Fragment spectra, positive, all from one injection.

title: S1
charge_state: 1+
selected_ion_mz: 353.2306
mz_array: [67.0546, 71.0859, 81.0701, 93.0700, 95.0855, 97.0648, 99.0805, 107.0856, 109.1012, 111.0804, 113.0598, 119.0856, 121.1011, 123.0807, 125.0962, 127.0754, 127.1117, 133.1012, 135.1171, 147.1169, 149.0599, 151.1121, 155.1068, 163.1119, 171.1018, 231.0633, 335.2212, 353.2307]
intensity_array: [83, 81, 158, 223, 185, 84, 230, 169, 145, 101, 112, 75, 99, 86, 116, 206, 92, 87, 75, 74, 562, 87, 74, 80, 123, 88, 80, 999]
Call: Best ion formula, uncertain: C18H34NaO5+. tR 208 s.
Peak formulas, by exact mass: m/z 67.0546 C5H7+ | m/z 71.0859 C5H11+ | m/z 81.0701 C6H9+ | m/z 93.0700 C7H9+ | m/z 95.0855 C7H11+ | m/z 97.0648 C6H9O+ | m/z 99.0805 C6H11O+ | m/z 107.0856 C8H11+ | m/z 109.1012 C8H13+ | m/z 111.0804 C7H11O+ | m/z 113.0598 C6H9O2+ | m/z 119.0856 C9H11+ | m/z 121.1011 C9H13+ | m/z 123.0807 C8H11O+ | m/z 125.0962 C8H13O+ | m/z 127.0754 C7H11O2+ | m/z 127.1117 C8H15O+ | m/z 133.1012 C10H13+ | m/z 135.1171 C10H15+ | m/z 147.1169 C11H15+ | m/z 149.0599 C9H9O2+ | m/z 151.1121 C10H15O+ | m/z 155.1068 C9H15O2+ | m/z 163.1119 C11H15O+ | m/z 171.1018 C9H15O3+ | m/z 353.2307 C18H34NaO5+ precursor

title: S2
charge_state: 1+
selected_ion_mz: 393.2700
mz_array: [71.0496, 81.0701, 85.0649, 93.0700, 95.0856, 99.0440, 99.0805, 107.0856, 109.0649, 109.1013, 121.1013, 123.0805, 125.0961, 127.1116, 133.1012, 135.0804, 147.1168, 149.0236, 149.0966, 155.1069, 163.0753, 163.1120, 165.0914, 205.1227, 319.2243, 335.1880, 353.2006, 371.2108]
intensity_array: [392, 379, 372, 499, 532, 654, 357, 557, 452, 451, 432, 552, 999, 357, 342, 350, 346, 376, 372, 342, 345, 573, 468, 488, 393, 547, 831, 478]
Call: Low-mass fragments fit 163.1120 C11H15O+, 155.1069 C9H15O2+, 149.0966 C10H13O+, 147.1168 C11H15+, 135.0804 C9H11O+, 133.1012 C10H13+, 125.0961 C8H13O+, 123.0805 C8H11O+, 121.1013 C9H13+, 109.1013 C8H13+, 109.0649 C7H9O+, 107.0856 C8H11+, 99.0805 C6H11O+, 99.0440 C5H7O2+, 95.0856 C7H11+, 93.0700 C7H9+, 85.0649 C5H9O+, 81.0701 C6H9+, 71.0496 C4H7O+. tR 208 s.

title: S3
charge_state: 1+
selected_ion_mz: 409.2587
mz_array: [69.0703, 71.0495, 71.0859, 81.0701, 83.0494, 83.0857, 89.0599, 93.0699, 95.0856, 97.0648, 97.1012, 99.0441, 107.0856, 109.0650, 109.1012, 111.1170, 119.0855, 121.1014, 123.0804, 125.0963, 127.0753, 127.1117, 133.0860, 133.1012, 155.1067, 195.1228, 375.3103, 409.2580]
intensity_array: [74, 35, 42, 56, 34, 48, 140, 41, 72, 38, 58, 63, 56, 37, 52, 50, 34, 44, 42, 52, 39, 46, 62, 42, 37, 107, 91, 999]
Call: Low-mass fragments fit 155.1067 C9H15O2+, 133.1012 C10H13+, 133.0860 C6H13O3+, 125.0963 C8H13O+, 123.0804 C8H11O+, 121.1014 C9H13+, 119.0855 C9H11+, 111.1170 C8H15+, 109.1012 C8H13+, 109.0650 C7H9O+, 107.0856 C8H11+, 99.0441 C5H7O2+, 97.1012 C7H13+, 97.0648 C6H9O+, 95.0856 C7H11+, 93.0699 C7H9+, 89.0599 C4H9O2+, 83.0857 C6H11+, 83.0494 C5H7O+, 81.0701 C6H9+, 71.0859 C5H11+, 71.0495 C4H7O+, 69.0703 C5H9+. tR 208 s.

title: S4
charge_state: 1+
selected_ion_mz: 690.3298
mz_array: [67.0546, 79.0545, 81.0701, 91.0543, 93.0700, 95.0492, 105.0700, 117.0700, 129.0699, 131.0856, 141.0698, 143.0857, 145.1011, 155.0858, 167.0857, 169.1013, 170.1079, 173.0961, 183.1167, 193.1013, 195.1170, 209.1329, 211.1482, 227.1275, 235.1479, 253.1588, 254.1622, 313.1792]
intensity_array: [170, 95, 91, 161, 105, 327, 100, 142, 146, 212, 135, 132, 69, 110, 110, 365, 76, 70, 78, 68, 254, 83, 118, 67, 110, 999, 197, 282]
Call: C32H52NO15+; most likely C32H48O15 as [M+NH4]+. No structure assigned. tR 208 s.
Peak formulas, by exact mass: m/z 67.0546 C5H7+ | m/z 79.0545 C6H7+ | m/z 81.0701 C6H9+ | m/z 91.0543 C7H7+ | m/z 93.0700 C7H9+ | m/z 95.0492 C6H7O+ | m/z 105.0700 C8H9+ | m/z 117.0700 C9H9+ | m/z 129.0699 C10H9+ | m/z 131.0856 C10H11+ | m/z 141.0698 C11H9+ | m/z 143.0857 C11H11+ | m/z 145.1011 C11H13+ | m/z 155.0858 C12H11+ | m/z 167.0857 C13H11+ | m/z 169.1013 C13H13+ | m/z 173.0961 C12H13O+ | m/z 183.1167 C14H15+ | m/z 193.1013 C15H13+ | m/z 195.1170 C15H15+ | m/z 209.1329 C16H17+ | m/z 211.1482 C16H19+ | m/z 227.1275 C12H19O4+ | m/z 235.1479 C18H19+ | m/z 253.1588 C18H21O+ | m/z 313.1792 C20H25O3+

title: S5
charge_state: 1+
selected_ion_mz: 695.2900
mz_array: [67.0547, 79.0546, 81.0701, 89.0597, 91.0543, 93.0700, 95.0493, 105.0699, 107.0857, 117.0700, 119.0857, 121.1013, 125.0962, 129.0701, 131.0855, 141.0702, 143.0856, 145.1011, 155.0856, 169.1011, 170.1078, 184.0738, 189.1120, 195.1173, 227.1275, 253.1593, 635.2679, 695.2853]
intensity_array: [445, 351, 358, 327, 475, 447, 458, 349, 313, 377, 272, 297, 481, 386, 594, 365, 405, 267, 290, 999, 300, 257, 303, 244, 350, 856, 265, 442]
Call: C32H48NaO15+; most likely C32H48O15 as [M+Na]+. No structure assigned. This ion alone may not settle the call. tR 208 s.
Peak formulas, by exact mass: m/z 67.0547 C5H7+ | m/z 79.0546 C6H7+ | m/z 81.0701 C6H9+ | m/z 89.0597 C4H9O2+ | m/z 91.0543 C7H7+ | m/z 93.0700 C7H9+ | m/z 95.0493 C6H7O+ | m/z 105.0699 C8H9+ | m/z 107.0857 C8H11+ | m/z 117.0700 C9H9+ | m/z 119.0857 C9H11+ | m/z 121.1013 C9H13+ | m/z 125.0962 C8H13O+ | m/z 129.0701 C10H9+ | m/z 131.0855 C10H11+ | m/z 141.0702 C11H9+ | m/z 143.0856 C11H11+ | m/z 145.1011 C11H13+ | m/z 155.0856 C12H11+ | m/z 169.1011 C13H13+ | m/z 184.0738 C9H12O4+• | m/z 189.1120 C9H17O4+ | m/z 195.1173 C15H15+ | m/z 227.1275 C12H19O4+ | m/z 253.1593 C18H21O+ | m/z 635.2679 C30H44NaO13+ (loss of C2H4O2) | m/z 695.2853 C32H48NaO15+ precursor

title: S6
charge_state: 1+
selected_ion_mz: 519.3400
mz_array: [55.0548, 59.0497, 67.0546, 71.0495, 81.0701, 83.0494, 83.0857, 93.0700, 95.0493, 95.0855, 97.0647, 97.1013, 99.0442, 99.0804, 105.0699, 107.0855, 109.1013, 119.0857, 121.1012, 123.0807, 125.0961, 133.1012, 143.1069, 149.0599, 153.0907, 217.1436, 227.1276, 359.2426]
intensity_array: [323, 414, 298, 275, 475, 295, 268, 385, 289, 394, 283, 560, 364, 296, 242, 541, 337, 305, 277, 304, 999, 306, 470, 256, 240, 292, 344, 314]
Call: Low-mass fragments fit 143.1069 C8H15O2+, 133.1012 C10H13+, 125.0961 C8H13O+, 123.0807 C8H11O+, 121.1012 C9H13+, 119.0857 C9H11+, 109.1013 C8H13+, 107.0855 C8H11+, 105.0699 C8H9+, 99.0804 C6H11O+, 99.0442 C5H7O2+, 97.1013 C7H13+, 95.0855 C7H11+, 95.0493 C6H7O+, 93.0700 C7H9+, 83.0857 C6H11+, 83.0494 C5H7O+, 81.0701 C6H9+, 71.0495 C4H7O+, 67.0546 C5H7+, 59.0497 C3H7O+, 55.0548 C4H7+. tR 209 s.

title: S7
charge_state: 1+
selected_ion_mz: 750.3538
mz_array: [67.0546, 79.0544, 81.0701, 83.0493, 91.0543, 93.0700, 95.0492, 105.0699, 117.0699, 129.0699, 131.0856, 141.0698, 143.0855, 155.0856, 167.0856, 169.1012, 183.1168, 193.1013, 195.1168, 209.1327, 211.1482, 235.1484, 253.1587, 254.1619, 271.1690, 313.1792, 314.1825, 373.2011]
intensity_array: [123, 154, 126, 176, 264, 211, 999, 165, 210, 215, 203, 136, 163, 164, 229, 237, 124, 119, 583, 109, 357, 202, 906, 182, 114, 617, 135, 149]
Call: C34H56NO17+; most likely C34H52O17 as [M+NH4]+. No structure assigned. tR 209 s.
Peak formulas, by exact mass: m/z 67.0546 C5H7+ | m/z 79.0544 C6H7+ | m/z 81.0701 C6H9+ | m/z 83.0493 C5H7O+ | m/z 91.0543 C7H7+ | m/z 93.0700 C7H9+ | m/z 95.0492 C6H7O+ | m/z 105.0699 C8H9+ | m/z 117.0699 C9H9+ | m/z 129.0699 C10H9+ | m/z 131.0856 C10H11+ | m/z 141.0698 C11H9+ | m/z 143.0855 C11H11+ | m/z 155.0856 C12H11+ | m/z 167.0856 C13H11+ | m/z 169.1012 C13H13+ | m/z 183.1168 C14H15+ | m/z 193.1013 C15H13+ | m/z 195.1168 C15H15+ | m/z 209.1327 C16H17+ | m/z 211.1482 C16H19+ | m/z 235.1484 C18H19+ | m/z 253.1587 C18H21O+ | m/z 271.1690 C18H23O2+ | m/z 313.1792 C20H25O3+ | m/z 373.2011 C22H29O5+

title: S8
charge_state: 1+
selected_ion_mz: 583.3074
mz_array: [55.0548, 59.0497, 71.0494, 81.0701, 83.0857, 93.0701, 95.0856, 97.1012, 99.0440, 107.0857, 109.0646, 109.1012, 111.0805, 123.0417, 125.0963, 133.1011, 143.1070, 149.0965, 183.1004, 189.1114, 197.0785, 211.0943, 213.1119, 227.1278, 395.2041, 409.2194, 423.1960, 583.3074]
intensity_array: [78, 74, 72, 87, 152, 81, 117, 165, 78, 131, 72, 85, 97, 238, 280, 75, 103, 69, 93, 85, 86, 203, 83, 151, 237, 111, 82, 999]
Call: Best ion formula, uncertain: C28H48NaO11+. tR 209 s.
Peak formulas, by exact mass: m/z 55.0548 C4H7+ | m/z 59.0497 C3H7O+ | m/z 71.0494 C4H7O+ | m/z 81.0701 C6H9+ | m/z 83.0857 C6H11+ | m/z 93.0701 C7H9+ | m/z 95.0856 C7H11+ | m/z 97.1012 C7H13+ | m/z 99.0440 C5H7O2+ | m/z 107.0857 C8H11+ | m/z 109.0646 C7H9O+ | m/z 109.1012 C8H13+ | m/z 111.0805 C7H11O+ | m/z 123.0417 C5H8NaO2+ | m/z 125.0963 C8H13O+ | m/z 133.1011 C10H13+ | m/z 143.1070 C8H15O2+ | m/z 149.0965 C10H13O+ | m/z 189.1114 C9H17O4+ | m/z 197.0785 C8H14NaO4+ | m/z 211.0943 C9H16NaO4+ | m/z 213.1119 C11H17O4+ | m/z 227.1278 C12H19O4+ | m/z 395.2041 C19H32NaO7+ | m/z 409.2194 C20H34NaO7+ | m/z 583.3074 C28H48NaO11+ precursor

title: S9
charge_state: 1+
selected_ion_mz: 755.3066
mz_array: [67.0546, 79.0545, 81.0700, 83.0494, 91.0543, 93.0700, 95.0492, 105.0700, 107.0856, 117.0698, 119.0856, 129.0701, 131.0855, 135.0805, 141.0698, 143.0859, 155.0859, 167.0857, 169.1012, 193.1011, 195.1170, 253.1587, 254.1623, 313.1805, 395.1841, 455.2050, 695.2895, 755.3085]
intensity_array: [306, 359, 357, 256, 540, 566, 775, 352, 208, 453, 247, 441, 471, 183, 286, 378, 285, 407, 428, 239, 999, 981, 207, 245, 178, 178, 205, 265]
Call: Best ion formula, uncertain: C34H52NaO17+. This ion alone may not settle the call. tR 209 s.
Peak formulas, by exact mass: m/z 67.0546 C5H7+ | m/z 79.0545 C6H7+ | m/z 81.0700 C6H9+ | m/z 83.0494 C5H7O+ | m/z 91.0543 C7H7+ | m/z 93.0700 C7H9+ | m/z 95.0492 C6H7O+ | m/z 105.0700 C8H9+ | m/z 107.0856 C8H11+ | m/z 117.0698 C9H9+ | m/z 119.0856 C9H11+ | m/z 129.0701 C10H9+ | m/z 131.0855 C10H11+ | m/z 135.0805 C9H11O+ | m/z 141.0698 C11H9+ | m/z 143.0859 C11H11+ | m/z 155.0859 C12H11+ | m/z 167.0857 C13H11+ | m/z 169.1012 C13H13+ | m/z 193.1011 C15H13+ | m/z 195.1170 C15H15+ | m/z 253.1587 C18H21O+ | m/z 313.1805 C20H25O3+ | m/z 455.2050 C24H32NaO7+ | m/z 695.2895 C32H48NaO15+ (loss of C2H4O2) | m/z 755.3085 C34H52NaO17+ precursor

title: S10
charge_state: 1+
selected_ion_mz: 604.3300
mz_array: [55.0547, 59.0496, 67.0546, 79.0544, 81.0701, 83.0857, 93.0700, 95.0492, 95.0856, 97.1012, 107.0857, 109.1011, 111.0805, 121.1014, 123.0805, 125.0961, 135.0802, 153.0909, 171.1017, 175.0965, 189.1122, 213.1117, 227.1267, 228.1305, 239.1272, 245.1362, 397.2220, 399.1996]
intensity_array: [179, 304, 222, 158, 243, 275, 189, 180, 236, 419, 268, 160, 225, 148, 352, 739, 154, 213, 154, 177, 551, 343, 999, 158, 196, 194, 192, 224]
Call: C29H50NO12+; most likely C29H46O12 as [M+NH4]+. No structure assigned. This scan alone may not settle the call. tR 210 s.
Peak formulas, by exact mass: m/z 55.0547 C4H7+ | m/z 59.0496 C3H7O+ | m/z 67.0546 C5H7+ | m/z 79.0544 C6H7+ | m/z 81.0701 C6H9+ | m/z 83.0857 C6H11+ | m/z 93.0700 C7H9+ | m/z 95.0492 C6H7O+ | m/z 95.0856 C7H11+ | m/z 97.1012 C7H13+ | m/z 107.0857 C8H11+ | m/z 109.1011 C8H13+ | m/z 111.0805 C7H11O+ | m/z 121.1014 C9H13+ | m/z 123.0805 C8H11O+ | m/z 125.0961 C8H13O+ | m/z 135.0802 C9H11O+ | m/z 153.0909 C9H13O2+ | m/z 171.1017 C9H15O3+ | m/z 175.0965 C8H15O4+ | m/z 189.1122 C9H17O4+ | m/z 213.1117 C11H17O4+ | m/z 239.1272 C13H19O4+ | m/z 397.2220 C21H33O7+ | m/z 399.1996 C20H31O8+

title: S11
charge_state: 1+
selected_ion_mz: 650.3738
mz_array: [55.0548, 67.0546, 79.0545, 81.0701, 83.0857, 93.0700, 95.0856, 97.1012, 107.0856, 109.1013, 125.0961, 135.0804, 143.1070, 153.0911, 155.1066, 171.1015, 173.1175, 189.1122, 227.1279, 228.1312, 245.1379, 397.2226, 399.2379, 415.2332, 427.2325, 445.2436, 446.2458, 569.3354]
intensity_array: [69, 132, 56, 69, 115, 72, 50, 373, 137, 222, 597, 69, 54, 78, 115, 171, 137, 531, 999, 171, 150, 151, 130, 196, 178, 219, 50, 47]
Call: Best ion formula, uncertain: C31H56NO13+. tR 210 s.
Peak formulas, by exact mass: m/z 55.0548 C4H7+ | m/z 67.0546 C5H7+ | m/z 79.0545 C6H7+ | m/z 81.0701 C6H9+ | m/z 83.0857 C6H11+ | m/z 93.0700 C7H9+ | m/z 95.0856 C7H11+ | m/z 97.1012 C7H13+ | m/z 107.0856 C8H11+ | m/z 109.1013 C8H13+ | m/z 125.0961 C8H13O+ | m/z 135.0804 C9H11O+ | m/z 143.1070 C8H15O2+ | m/z 153.0911 C9H13O2+ | m/z 155.1066 C9H15O2+ | m/z 171.1015 C9H15O3+ | m/z 173.1175 C9H17O3+ | m/z 189.1122 C9H17O4+ | m/z 227.1279 C12H19O4+ | m/z 245.1379 C12H21O5+ | m/z 397.2226 C21H33O7+ | m/z 399.2379 C21H35O7+ | m/z 415.2332 C21H35O8+ | m/z 427.2325 C22H35O8+ | m/z 445.2436 C22H37O9+

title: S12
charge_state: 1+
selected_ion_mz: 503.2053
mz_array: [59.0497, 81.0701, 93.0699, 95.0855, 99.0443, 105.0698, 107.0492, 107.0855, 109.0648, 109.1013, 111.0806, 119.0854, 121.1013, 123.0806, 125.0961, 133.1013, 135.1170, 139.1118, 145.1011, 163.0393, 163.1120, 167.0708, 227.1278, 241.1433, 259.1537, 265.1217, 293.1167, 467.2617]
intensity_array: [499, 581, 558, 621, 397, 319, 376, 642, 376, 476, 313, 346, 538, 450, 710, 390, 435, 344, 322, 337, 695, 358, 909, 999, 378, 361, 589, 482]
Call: Best ion formula, uncertain: C30H31O7+. This scan alone may not settle the call. tR 210 s.
Peak formulas, by exact mass: m/z 59.0497 C3H7O+ | m/z 81.0701 C6H9+ | m/z 93.0699 C7H9+ | m/z 95.0855 C7H11+ | m/z 99.0443 C5H7O2+ | m/z 105.0698 C8H9+ | m/z 107.0492 C7H7O+ | m/z 107.0855 C8H11+ | m/z 109.0648 C7H9O+ | m/z 109.1013 C8H13+ | m/z 111.0806 C7H11O+ | m/z 119.0854 C9H11+ | m/z 121.1013 C9H13+ | m/z 123.0806 C8H11O+ | m/z 125.0961 C8H13O+ | m/z 133.1013 C10H13+ | m/z 135.1170 C10H15+ | m/z 139.1118 C9H15O+ | m/z 145.1011 C11H13+ | m/z 163.0393 C9H7O3+ | m/z 163.1120 C11H15O+ | m/z 167.0708 C9H11O3+ | m/z 227.1278 C12H19O4+ | m/z 241.1433 C13H21O4+ | m/z 265.1217 C18H17O2+ | m/z 293.1167 C19H17O3+

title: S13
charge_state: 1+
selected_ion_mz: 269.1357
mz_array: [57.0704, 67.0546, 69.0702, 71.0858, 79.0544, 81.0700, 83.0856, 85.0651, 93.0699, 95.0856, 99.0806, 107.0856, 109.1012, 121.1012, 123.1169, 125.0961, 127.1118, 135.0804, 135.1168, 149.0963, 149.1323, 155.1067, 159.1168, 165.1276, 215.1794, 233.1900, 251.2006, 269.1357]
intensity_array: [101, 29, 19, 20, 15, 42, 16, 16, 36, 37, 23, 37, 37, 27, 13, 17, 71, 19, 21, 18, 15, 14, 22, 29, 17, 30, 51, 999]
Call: Best ion formula, uncertain: C12H22NaO5+. tR 210 s.
Peak formulas, by exact mass: m/z 57.0704 C4H9+ | m/z 67.0546 C5H7+ | m/z 69.0702 C5H9+ | m/z 71.0858 C5H11+ | m/z 79.0544 C6H7+ | m/z 81.0700 C6H9+ | m/z 83.0856 C6H11+ | m/z 85.0651 C5H9O+ | m/z 93.0699 C7H9+ | m/z 95.0856 C7H11+ | m/z 99.0806 C6H11O+ | m/z 107.0856 C8H11+ | m/z 109.1012 C8H13+ | m/z 121.1012 C9H13+ | m/z 123.1169 C9H15+ | m/z 125.0961 C8H13O+ | m/z 127.1118 C8H15O+ | m/z 135.0804 C9H11O+ | m/z 135.1168 C10H15+ | m/z 149.0963 C10H13O+ | m/z 149.1323 C11H17+ | m/z 155.1067 C9H15O2+ | m/z 165.1276 C11H17O+ | m/z 269.1357 C12H22NaO5+ precursor

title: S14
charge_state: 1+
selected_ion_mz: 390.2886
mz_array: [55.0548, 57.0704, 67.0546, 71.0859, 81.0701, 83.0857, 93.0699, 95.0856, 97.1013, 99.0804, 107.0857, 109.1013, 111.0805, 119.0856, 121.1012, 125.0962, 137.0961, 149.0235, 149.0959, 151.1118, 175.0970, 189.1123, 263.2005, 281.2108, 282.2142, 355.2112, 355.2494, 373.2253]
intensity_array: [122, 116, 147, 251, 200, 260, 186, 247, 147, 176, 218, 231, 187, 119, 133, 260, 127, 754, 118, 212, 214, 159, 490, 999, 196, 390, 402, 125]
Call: Low-mass fragments fit 151.1118 C10H15O+, 137.0961 C9H13O+, 125.0962 C8H13O+, 121.1012 C9H13+, 119.0856 C9H11+, 111.0805 C7H11O+, 109.1013 C8H13+, 107.0857 C8H11+, 99.0804 C6H11O+, 97.1013 C7H13+, 95.0856 C7H11+, 93.0699 C7H9+, 83.0857 C6H11+, 81.0701 C6H9+, 71.0859 C5H11+, 67.0546 C5H7+, 57.0704 C4H9+, 55.0548 C4H7+. tR 211 s.

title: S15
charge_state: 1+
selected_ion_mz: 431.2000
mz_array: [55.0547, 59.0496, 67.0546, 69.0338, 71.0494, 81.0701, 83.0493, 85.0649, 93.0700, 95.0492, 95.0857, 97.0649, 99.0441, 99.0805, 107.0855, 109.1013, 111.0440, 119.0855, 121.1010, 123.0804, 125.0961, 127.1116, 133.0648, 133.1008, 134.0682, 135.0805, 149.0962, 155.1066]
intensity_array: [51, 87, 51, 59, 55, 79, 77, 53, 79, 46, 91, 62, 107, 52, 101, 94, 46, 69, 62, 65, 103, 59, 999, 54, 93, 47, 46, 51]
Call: Tentative formulas, best first: C31H27O2+ (score 0.50, explains 95%); C23H31N2O4S+ (score 0.49, explains 100%). Assuming C31H27O2+: main product ions: 155.1066 C9H15O2+, 149.0962 C10H13O+, 135.0805 C9H11O+, 133.1008 C10H13+, 133.0648 C9H9O+, 127.1116 C8H15O+, 125.0961 C8H13O+, 123.0804 C8H11O+, 121.1010 C9H13+, 119.0855 C9H11+, 111.0440 C6H7O2+, 109.1013 C8H13+, 107.0855 C8H11+, 99.0805 C6H11O+, 99.0441 C5H7O2+, 97.0649 C6H9O+, 95.0857 C7H11+, 95.0492 C6H7O+, 93.0700 C7H9+, 85.0649 C5H9O+, 83.0493 C5H7O+, 81.0701 C6H9+, 71.0494 C4H7O+, 69.0338 C4H5O+, 67.0546 C5H7+, 59.0496 C3H7O+, 55.0547 C4H7+. tR 211 s.

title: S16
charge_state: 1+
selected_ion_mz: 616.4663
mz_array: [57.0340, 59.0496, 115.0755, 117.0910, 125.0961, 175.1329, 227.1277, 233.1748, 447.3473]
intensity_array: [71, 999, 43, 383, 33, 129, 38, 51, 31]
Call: Likely PPG (10), CC(O)COC(C)COC(C)COC(C)COC(C)COC(C)COC(C)COC(C)COC(C)COC(C)CO (C30H62O11, [M+NH4]+). Likely class: Organooxygen compounds. tR 211 s.
Peak formulas, by exact mass: m/z 57.0340 C3H5O+ | m/z 59.0496 C3H7O+ | m/z 115.0755 C6H11O2+ | m/z 117.0910 C6H13O2+ | m/z 175.1329 C9H19O3+ | m/z 233.1748 C12H25O4+
Candidates for C30H62O11 [M+NH4]+, with the chance of each: PPG (10), CC(O)COC(C)COC(C)COC(C)COC(C)COC(C)COC(C)COC(C)COC(C)COC(C)CO (0.80) | CC(O)COC(C)COC(C)COC(C)COC(C)COCC(C)OCC(C)OCC(C)OCC(C)OCC(C)O (0.06) | not listed (0.14)

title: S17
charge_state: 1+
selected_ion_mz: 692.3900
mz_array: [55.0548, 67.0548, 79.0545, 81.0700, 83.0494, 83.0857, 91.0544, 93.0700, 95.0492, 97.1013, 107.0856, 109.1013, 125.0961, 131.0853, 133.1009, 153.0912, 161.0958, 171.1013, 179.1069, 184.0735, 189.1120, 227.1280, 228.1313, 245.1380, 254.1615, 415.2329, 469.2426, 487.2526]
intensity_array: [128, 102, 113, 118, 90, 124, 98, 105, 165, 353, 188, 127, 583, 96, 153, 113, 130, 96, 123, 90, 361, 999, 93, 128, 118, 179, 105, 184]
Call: Low-mass fragments fit 133.1009 C10H13+, 131.0853 C10H11+, 125.0961 C8H13O+, 109.1013 C8H13+, 107.0856 C8H11+, 97.1013 C7H13+, 95.0492 C6H7O+, 93.0700 C7H9+, 91.0544 C7H7+, 83.0857 C6H11+, 83.0494 C5H7O+, 81.0700 C6H9+, 79.0545 C6H7+, 67.0548 C5H7+, 55.0548 C4H7+. tR 212 s.

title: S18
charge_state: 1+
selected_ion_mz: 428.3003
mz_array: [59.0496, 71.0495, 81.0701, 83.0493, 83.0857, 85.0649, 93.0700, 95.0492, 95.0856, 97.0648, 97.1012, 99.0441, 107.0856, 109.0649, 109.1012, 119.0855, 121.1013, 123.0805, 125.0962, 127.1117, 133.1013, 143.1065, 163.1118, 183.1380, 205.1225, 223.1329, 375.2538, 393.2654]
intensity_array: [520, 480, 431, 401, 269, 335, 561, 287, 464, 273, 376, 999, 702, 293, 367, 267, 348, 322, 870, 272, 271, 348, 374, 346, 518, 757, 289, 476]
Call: C23H42NO6+; most likely C23H38O6 as [M+NH4]+. No structure assigned. tR 212 s.
Peak formulas, by exact mass: m/z 59.0496 C3H7O+ | m/z 71.0495 C4H7O+ | m/z 81.0701 C6H9+ | m/z 83.0493 C5H7O+ | m/z 83.0857 C6H11+ | m/z 85.0649 C5H9O+ | m/z 93.0700 C7H9+ | m/z 95.0492 C6H7O+ | m/z 95.0856 C7H11+ | m/z 97.0648 C6H9O+ | m/z 97.1012 C7H13+ | m/z 99.0441 C5H7O2+ | m/z 107.0856 C8H11+ | m/z 109.0649 C7H9O+ | m/z 109.1012 C8H13+ | m/z 119.0855 C9H11+ | m/z 121.1013 C9H13+ | m/z 123.0805 C8H11O+ | m/z 125.0962 C8H13O+ | m/z 127.1117 C8H15O+ | m/z 133.1013 C10H13+ | m/z 143.1065 C8H15O2+ | m/z 163.1118 C11H15O+ | m/z 183.1380 C11H19O2+ | m/z 205.1225 C13H17O2+ | m/z 223.1329 C13H19O3+ | m/z 375.2538 C23H35O4+ (loss of 2 H2O + NH3) | m/z 393.2654 C23H37O5+ (loss of H2O + NH3)

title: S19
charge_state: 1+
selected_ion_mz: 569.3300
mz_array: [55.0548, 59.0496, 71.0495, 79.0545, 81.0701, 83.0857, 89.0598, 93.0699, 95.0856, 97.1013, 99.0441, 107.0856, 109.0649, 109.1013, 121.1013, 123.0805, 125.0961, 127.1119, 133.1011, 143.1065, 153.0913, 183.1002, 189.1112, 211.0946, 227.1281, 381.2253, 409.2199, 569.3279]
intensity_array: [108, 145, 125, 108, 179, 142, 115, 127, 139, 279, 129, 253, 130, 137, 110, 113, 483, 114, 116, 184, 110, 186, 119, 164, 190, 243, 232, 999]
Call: C28H50NaO10+; most likely C28H50O10 as [M+Na]+. No structure assigned. This ion alone may not settle the call. tR 212 s.
Peak formulas, by exact mass: m/z 55.0548 C4H7+ | m/z 59.0496 C3H7O+ | m/z 71.0495 C4H7O+ | m/z 79.0545 C6H7+ | m/z 81.0701 C6H9+ | m/z 83.0857 C6H11+ | m/z 89.0598 C4H9O2+ | m/z 93.0699 C7H9+ | m/z 95.0856 C7H11+ | m/z 97.1013 C7H13+ | m/z 99.0441 C5H7O2+ | m/z 107.0856 C8H11+ | m/z 109.0649 C7H9O+ | m/z 109.1013 C8H13+ | m/z 121.1013 C9H13+ | m/z 123.0805 C8H11O+ | m/z 125.0961 C8H13O+ | m/z 127.1119 C8H15O+ | m/z 133.1011 C10H13+ | m/z 143.1065 C8H15O2+ | m/z 153.0913 C9H13O2+ | m/z 183.1002 C8H16NaO3+ | m/z 211.0946 C9H16NaO4+ | m/z 227.1281 C12H19O4+ | m/z 381.2253 C19H34NaO6+ | m/z 409.2199 C20H34NaO7+ | m/z 569.3279 C28H50NaO10+ precursor

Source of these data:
Organism or sample type: Homo sapiens
Instrument: Q Exactive
Study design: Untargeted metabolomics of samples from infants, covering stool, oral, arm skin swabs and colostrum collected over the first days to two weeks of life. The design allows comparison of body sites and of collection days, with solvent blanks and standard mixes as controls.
Run details: time: day 7; method: C18 reverse phase, positive ESI, Q Exactive; material: arm skin swab; extract: ethanol-water (9:1)
